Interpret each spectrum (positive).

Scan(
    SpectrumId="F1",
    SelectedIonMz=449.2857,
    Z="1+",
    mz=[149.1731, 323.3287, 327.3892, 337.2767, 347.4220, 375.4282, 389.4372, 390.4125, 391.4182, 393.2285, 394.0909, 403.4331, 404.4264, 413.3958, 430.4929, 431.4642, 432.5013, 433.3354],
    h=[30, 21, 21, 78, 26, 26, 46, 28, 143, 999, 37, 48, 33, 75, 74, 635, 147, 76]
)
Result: The ion is C24H42NaO6+. Another ion of the same compound would help confirm this. Elutes at 15.2 min.

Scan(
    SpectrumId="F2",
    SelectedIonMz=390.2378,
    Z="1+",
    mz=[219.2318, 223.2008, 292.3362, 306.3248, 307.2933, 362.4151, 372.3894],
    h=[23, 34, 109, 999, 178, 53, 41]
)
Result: The ion is C21H32N3O4+. This scan alone may not settle the call. Some main peaks are unassigned, so the spectrum may be mixed. Elutes at 15.4 min.

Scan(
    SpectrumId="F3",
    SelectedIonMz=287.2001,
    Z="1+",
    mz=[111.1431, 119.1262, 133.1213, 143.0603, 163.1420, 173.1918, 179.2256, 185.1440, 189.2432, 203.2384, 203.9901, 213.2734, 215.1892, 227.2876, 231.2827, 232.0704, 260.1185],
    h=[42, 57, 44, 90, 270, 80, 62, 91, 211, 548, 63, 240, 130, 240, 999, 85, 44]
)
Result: The ion is C19H27O2+. This scan alone may not settle the call. Some main peaks are unassigned, so the spectrum may be mixed. Elutes at 15.3 min.

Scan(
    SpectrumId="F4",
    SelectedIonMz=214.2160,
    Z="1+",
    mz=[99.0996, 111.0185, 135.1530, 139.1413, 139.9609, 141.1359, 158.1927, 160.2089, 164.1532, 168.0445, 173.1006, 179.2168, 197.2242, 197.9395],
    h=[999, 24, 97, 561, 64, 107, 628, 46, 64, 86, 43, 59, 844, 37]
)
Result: Ion formula probably C13H28NO+. This scan alone may not settle the call. Some main peaks are unassigned, so the spectrum may be mixed. Elutes at 15.2 min.

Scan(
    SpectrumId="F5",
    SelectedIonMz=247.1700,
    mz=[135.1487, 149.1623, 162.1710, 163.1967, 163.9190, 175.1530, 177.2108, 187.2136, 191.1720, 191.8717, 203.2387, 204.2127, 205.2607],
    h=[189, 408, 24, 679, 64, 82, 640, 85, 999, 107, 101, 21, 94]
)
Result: The ion is C16H23O2+. This scan alone may not settle the call. Some main peaks are unassigned, so the spectrum may be mixed. Elutes at 15.5 min.

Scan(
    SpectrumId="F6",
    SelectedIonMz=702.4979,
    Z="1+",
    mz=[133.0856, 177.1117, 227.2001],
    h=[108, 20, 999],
    ann=["C6H13O3+", "", "C14H27O2+"]
)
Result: [M+NH4]+ of C34H68O13; probably CCCCCCCCCCCC(=O)OCCOCCOCCOCCOCCOCCOCCOCCOCCOCCOCCO or a near isomer. (p = 0.75). Elutes at 15.4 min.
Structure candidates for C34H68O13 [M+NH4]+, most likely first: CCCCCCCCCCCC(=O)OCCOCCOCCOCCOCCOCCOCCOCCOCCOCCOCCO, p=0.75; other, p=0.25

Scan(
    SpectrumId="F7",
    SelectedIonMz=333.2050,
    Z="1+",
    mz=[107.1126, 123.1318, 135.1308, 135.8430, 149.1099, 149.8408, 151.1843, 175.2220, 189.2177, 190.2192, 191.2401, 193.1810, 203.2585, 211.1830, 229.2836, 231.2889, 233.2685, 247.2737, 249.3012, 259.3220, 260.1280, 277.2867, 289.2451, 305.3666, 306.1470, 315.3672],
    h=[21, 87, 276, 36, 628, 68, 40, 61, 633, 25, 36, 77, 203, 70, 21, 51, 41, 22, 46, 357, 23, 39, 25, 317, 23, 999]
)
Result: The ion is C20H29O4+. This scan alone may not settle the call. Some main peaks are unassigned, so the spectrum may be mixed. Elutes at 15.3 min.

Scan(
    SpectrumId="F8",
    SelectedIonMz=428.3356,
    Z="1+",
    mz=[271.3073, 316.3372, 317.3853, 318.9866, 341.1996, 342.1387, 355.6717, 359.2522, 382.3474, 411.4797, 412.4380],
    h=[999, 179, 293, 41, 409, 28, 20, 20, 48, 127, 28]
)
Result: The ion is C24H46NO5+. This scan alone may not settle the call. Some main peaks are unassigned, so the spectrum may be mixed. Elutes at 15.5 min.

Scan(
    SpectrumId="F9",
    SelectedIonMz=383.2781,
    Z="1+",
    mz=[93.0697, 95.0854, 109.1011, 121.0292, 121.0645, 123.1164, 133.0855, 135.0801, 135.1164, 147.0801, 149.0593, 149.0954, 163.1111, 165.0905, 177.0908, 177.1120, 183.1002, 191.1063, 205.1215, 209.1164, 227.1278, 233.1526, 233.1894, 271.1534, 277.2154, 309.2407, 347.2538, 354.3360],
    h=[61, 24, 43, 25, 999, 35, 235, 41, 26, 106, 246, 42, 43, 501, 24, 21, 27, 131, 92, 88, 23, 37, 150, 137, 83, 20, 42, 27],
    ann=["C7H9+", "", "C8H13+", "", "C8H9O+", "", "", "C9H11O+", "", "C10H11O+", "C9H9O2+", "C10H13O+", "C11H15O+", "C10H13O2+", "", "", "", "C12H15O2+ (C10H24O3 lost)", "C13H17O2+ (C9H22O3 lost)", "C12H17O3+ (C10H22O2 lost)", "", "", "C16H25O+ (C6H14O4 lost)", "C14H23O5+ (C8H16 lost)", "C18H29O2+ (C4H10O3 lost)", "", "", ""]
)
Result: Likely Triton X-45(n=4), CC(C)(C)CC(C)(C)c1ccc(OCCOCCOCCOCCO)cc1 (C22H38O5, [M+H]+). (p = 0.74). Elutes at 15.4 min.
Structure candidates for C22H38O5 [M+H]+, most likely first: Triton X-45(n=4), CC(C)(C)CC(C)(C)c1ccc(OCCOCCOCCOCCO)cc1, p=0.74; other, p=0.26

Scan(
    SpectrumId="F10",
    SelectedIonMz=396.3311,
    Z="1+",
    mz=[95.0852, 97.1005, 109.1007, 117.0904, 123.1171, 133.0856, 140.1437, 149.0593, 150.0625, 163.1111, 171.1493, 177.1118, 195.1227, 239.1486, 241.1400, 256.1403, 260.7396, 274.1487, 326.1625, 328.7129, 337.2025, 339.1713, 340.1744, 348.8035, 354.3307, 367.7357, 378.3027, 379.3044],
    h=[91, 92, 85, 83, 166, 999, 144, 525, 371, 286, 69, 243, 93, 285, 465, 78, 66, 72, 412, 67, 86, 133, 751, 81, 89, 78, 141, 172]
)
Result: Ion formula probably C20H46NO6+. This scan alone may not settle the call. Elutes at 15.3 min.

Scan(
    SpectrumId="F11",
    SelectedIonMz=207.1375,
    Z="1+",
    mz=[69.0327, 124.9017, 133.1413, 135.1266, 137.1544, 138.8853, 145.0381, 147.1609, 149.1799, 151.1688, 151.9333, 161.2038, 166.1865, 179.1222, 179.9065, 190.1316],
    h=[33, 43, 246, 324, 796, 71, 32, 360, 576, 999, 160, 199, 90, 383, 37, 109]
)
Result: The ion is C13H19O2+. This scan alone may not settle the call. Some main peaks are unassigned, so the spectrum may be mixed. Elutes at 15.5 min.

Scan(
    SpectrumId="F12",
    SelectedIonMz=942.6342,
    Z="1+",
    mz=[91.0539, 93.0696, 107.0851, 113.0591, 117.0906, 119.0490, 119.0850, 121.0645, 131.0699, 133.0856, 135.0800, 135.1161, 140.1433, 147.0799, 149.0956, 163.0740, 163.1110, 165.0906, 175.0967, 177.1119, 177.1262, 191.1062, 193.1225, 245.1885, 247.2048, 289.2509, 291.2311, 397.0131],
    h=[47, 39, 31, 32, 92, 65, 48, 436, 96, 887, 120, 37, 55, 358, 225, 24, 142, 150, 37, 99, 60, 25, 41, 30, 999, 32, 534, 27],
    ann=["C7H7+", "", "", "", "C6H13O2+", "C8H7O+", "C9H11+", "C8H9O+", "C6H11O3+", "C6H13O3+", "C9H11O+", "", "", "C10H11O+", "C10H13O+", "", "C11H15O+", "C10H13O2+", "", "C8H17O4+", "C12H17O+", "", "C12H17O2+", "", "C17H27O+", "", "C19H31O2+", ""]
)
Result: [M+NH4]+ of C47H88O17; a weak lead is CCCCCCCCCc1ccc(OCCOCCOCCOCCOCCOCCOCCOCCOCCOCCOCCOCCOCCOCCOCCOCCO)cc1 or something close to it. (p = 0.51). Elutes at 15.5 min.
Structure candidates for C47H88O17 [M+NH4]+, most likely first: CCCCCCCCCc1ccc(OCCOCCOCCOCCOCCOCCOCCOCCOCCOCCOCCOCCOCCOCCOCCOCCO)cc1, p=0.19; CCCCCC(C)(CC)c1ccc(OCCOCCOCCOCCOCCOCCOCCOCCOCCOCCOCCOCCOCCOCCOCCOCCO)cc1, p=0.05; CCCCCCC(C)(C)c1ccc(OCCOCCOCCOCCOCCOCCOCCOCCOCCOCCOCCOCCOCCOCCOCCOCCO)cc1, p=0.04; CCCC(C)(CC(C)C)c1ccc(OCCOCCOCCOCCOCCOCCOCCOCCOCCOCCOCCOCCOCCOCCOCCOCCO)cc1, p=0.03; other, p=0.69

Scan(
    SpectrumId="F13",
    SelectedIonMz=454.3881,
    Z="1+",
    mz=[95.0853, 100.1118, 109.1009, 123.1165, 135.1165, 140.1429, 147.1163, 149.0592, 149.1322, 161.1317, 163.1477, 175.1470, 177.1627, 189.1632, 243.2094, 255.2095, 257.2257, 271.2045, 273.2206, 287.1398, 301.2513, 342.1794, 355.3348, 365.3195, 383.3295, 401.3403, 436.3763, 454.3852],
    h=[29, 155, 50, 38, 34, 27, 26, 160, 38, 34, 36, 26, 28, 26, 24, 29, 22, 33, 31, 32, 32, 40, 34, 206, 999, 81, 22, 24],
    ann=["", "", "C8H13+", "", "", "", "", "C9H9O2+", "", "", "", "", "", "", "", "", "", "", "", "", "", "", "", "C27H41+ (H11NO4 lost)", "C27H43O+ (H9NO3 lost)", "C27H45O2+ (2 H2O + NH3 lost)", "", "C27H52NO4+ precursor"]
)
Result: Ion formula probably C27H52NO4+. This scan alone may not settle the call. (p = 0.85). Elutes at 15.3 min.

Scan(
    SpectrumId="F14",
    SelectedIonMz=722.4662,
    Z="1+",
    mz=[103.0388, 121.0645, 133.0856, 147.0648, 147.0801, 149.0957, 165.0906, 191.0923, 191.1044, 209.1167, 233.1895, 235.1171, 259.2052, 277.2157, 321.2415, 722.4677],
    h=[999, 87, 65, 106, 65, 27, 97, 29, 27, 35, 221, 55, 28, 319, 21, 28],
    ann=["C4H7O3+", "C8H9O+", "C6H13O3+", "C6H11O4+", "C10H11O+", "", "C10H13O2+", "", "", "", "C16H25O+", "C10H19O6+", "", "C18H29O2+", "", "C36H68NO13+ precursor"]
)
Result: [M+NH4]+ of C36H64O13; best candidate, uncertain: CC(C)(C)CC(C)(C)c1ccc(OCCOCCOCCOCCOCCOCCOCCOCCOCCOCCOCC(=O)O)cc1. (p = 0.54). Elutes at 15.4 min.
Structure candidates for C36H64O13 [M+NH4]+, most likely first: CC(C)(C)CC(C)(C)c1ccc(OCCOCCOCCOCCOCCOCCOCCOCCOCCOCCOCC(=O)O)cc1, p=0.54; CCCCCCCCc1ccc(OCCOCCOCCOCCOCCOCCOCCOCCOCCOCCOCC(=O)O)cc1, p=0.14; other, p=0.32

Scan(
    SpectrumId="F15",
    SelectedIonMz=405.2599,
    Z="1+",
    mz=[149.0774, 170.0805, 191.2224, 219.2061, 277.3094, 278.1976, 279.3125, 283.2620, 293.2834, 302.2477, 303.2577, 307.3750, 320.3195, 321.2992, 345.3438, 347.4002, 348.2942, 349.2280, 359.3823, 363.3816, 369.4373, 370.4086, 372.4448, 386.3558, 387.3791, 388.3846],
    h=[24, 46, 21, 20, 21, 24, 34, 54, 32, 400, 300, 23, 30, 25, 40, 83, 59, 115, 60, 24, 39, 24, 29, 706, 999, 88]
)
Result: The ion is C22H38NaO5+. Another ion of the same compound would help confirm this. Elutes at 15.5 min.

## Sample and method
Species: Homo sapiens
Instrument: LTQ Orbitrap Velos
Preparation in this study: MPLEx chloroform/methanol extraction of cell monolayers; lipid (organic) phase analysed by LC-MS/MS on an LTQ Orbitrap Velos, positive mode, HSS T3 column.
Treatment: icMERS-CoV infection
Material: primary human airway epithelial cells
Method: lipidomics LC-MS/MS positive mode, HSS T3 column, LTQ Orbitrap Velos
Time: 24 h
Title: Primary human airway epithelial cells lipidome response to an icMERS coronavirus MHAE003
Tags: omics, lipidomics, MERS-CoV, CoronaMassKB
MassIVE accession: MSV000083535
